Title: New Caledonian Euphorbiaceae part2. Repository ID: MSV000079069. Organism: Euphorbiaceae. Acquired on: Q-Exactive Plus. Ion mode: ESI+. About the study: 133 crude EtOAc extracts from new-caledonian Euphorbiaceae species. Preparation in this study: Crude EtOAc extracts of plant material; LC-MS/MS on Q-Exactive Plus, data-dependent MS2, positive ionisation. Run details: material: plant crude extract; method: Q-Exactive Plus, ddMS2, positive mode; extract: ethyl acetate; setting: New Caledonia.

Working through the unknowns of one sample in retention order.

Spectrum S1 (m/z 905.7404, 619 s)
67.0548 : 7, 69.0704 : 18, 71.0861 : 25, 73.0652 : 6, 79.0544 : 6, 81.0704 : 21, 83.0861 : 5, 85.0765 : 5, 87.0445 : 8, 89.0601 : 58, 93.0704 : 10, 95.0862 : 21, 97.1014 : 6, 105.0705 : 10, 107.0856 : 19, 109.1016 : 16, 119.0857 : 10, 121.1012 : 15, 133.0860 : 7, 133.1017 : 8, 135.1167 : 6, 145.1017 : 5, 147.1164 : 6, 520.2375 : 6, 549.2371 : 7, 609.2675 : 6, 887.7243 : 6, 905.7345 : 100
Fragments with one fitting formula: 145.1017 C11H13+, 135.1167 C10H15+, 119.0857 C9H11+, 109.1016 C8H13+, 107.0856 C8H11+, 105.0705 C8H9+, 97.1014 C7H13+, 95.0862 C7H11+, 93.0704 C7H9+, 89.0601 C4H9O2+, 87.0445 C4H7O2+, 85.0765 C4H9N2+, 83.0861 C6H11+, 81.0704 C6H9+, 79.0544 C6H7+, 73.0652 C4H9O+, 71.0861 C5H11+, 69.0704 C5H9+, 67.0548 C5H7+. No formula scored well. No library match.

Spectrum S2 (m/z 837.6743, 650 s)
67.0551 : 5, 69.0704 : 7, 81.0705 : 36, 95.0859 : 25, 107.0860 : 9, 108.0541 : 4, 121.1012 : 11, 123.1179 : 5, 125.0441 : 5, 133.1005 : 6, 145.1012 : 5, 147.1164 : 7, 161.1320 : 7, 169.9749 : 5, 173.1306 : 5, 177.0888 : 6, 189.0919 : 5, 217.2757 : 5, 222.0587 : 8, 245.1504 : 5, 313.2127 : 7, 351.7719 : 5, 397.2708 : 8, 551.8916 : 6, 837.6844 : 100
Fragments with one fitting formula: 145.1012 C11H13+, 107.0860 C8H11+, 95.0859 C7H11+, 81.0705 C6H9+, 69.0704 C5H9+. No formula scored well. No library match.

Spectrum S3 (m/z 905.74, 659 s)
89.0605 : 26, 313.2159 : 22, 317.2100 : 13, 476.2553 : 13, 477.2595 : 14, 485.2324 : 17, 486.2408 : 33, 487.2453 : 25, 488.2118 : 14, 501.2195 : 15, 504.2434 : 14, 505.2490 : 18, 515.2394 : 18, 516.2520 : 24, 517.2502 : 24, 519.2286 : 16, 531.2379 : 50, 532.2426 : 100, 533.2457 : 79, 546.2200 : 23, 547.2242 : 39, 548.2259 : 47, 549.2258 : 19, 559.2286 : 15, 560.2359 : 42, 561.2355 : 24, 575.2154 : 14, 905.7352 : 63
No formula scored well. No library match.
